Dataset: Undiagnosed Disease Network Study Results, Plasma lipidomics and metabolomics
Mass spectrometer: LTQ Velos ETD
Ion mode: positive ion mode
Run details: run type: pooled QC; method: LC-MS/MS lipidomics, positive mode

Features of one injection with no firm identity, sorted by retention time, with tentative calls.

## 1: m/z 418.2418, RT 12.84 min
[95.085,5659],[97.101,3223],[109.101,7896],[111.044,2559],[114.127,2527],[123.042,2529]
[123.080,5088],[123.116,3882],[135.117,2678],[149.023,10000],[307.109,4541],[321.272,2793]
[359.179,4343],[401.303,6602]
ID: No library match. Formula: undetermined. Fragments with one fitting formula: 135.117 C10H15+, 123.116 C9H15+, 123.080 C8H11O+, 114.127 C7H16N+, 111.044 C6H7O2+, 109.101 C8H13+, 97.101 C7H13+, 95.085 C7H11+.

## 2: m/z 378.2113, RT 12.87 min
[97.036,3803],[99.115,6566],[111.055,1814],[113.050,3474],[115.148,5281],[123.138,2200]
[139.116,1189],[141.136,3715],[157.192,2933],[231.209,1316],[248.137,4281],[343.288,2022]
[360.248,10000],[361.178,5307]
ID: Best ion formula, uncertain: C17H32NO8+. This scan alone may not settle the call.

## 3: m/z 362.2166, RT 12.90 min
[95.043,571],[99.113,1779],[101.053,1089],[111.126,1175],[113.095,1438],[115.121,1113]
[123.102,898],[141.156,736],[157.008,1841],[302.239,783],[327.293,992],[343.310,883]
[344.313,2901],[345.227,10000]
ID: The ion is C17H32NO7+. This scan alone may not settle the call.

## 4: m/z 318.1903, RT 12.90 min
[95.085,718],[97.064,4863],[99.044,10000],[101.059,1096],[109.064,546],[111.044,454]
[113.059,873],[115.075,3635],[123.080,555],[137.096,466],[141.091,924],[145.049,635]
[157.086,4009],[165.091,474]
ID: C15H28NO6+; most likely C15H24O6 as [M+NH4]+. No structure assigned. Estimated probability 0.87.
Peaks: 95.085 C7H11+ | 97.064 C6H9O+ | 99.044 C5H7O2+ | 101.059 C5H9O2+ | 109.064 C7H9O+ | 111.044 C6H7O2+ | 113.059 C6H9O2+ | 115.075 C6H11O2+ | 123.080 C8H11O+ (loss of C7H17NO5) | 137.096 C9H13O+ (loss of C6H15NO5) | 141.091 C8H13O2+ (loss of C7H15NO4) | 145.049 C6H9O4+ (loss of C9H19NO2) | 157.086 C8H13O3+ (loss of C7H15NO3) | 165.091 C10H13O2+ (loss of C5H15NO4)
Ranked candidates for C15H24O6 [M+NH4]+: 0.11 CC=COC1C(C2COC(C)(C)O2)OC2OC(C)(C)OC21 | 0.89 something else

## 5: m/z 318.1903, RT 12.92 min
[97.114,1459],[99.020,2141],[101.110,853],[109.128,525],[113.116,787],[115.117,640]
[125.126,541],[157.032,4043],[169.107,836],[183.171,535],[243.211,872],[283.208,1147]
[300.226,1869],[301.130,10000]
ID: The ion is C15H28NO6+. This scan alone may not settle the call. Much of the strong signal is not assigned to this ion.

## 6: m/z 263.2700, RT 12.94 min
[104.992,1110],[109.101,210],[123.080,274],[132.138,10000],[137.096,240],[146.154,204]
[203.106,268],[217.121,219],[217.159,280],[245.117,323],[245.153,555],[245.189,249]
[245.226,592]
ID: Best ion formula, uncertain: C14H35N2O2+. Estimated probability 0.74.
Peaks: 132.138 C7H18NO+ (loss of C7H17NO)

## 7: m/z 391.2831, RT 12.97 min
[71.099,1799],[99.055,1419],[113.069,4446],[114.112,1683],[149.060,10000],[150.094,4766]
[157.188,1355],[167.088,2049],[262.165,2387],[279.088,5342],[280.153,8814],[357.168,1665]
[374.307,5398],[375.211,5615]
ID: Best ion formula, uncertain: C24H39O4+. Much of the strong signal is not assigned to this ion.

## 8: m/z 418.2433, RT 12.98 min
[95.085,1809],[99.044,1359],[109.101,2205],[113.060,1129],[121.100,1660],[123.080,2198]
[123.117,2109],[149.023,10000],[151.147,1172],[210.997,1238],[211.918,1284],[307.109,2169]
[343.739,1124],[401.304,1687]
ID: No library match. Formula: undetermined. Fragments with one fitting formula: 123.117 C9H15+, 121.100 C9H13+, 113.060 C6H9O2+, 109.101 C8H13+, 95.085 C7H11+.

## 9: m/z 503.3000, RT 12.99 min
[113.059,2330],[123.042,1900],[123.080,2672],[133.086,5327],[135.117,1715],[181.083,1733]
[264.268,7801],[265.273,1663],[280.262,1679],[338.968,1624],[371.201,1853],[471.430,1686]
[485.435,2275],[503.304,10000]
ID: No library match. Formula: undetermined. Fragments with one fitting formula: 135.117 C10H15+, 133.086 C6H13O3+, 123.080 C8H11O+, 113.059 C6H9O2+.

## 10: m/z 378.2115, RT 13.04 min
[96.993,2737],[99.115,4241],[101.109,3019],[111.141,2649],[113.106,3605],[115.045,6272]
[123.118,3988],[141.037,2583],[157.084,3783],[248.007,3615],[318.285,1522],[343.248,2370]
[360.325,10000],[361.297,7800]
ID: The ion is C17H32NO8+. This scan alone may not settle the call.

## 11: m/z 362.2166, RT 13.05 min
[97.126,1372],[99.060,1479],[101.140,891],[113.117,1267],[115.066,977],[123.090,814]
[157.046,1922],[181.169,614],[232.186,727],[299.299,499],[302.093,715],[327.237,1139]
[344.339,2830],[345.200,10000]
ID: The ion is C17H32NO7+. This scan alone may not settle the call.

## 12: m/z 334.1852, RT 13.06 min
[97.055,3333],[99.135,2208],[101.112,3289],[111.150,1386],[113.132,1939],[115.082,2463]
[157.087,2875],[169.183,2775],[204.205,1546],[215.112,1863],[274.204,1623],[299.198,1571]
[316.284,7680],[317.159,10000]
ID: The ion is C15H28NO7+. This scan alone may not settle the call.

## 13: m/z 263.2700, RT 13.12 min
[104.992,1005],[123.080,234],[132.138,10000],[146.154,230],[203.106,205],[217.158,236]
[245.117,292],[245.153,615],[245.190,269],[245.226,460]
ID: Best ion formula, uncertain: C14H35N2O2+. Estimated probability 0.74.
Peaks: 132.138 C7H18NO+ (loss of C7H17NO)

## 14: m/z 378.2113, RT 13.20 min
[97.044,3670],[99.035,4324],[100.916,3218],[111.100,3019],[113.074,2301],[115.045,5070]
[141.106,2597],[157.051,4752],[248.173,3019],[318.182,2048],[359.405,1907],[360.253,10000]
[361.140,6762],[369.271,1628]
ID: Best ion formula, uncertain: C17H32NO8+. This scan alone may not settle the call.

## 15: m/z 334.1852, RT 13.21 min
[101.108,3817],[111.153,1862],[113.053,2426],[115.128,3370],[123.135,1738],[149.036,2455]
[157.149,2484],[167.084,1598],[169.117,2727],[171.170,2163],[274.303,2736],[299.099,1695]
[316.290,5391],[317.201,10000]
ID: The ion is C15H28NO7+. This scan alone may not settle the call. Much of the strong signal is not assigned to this ion.
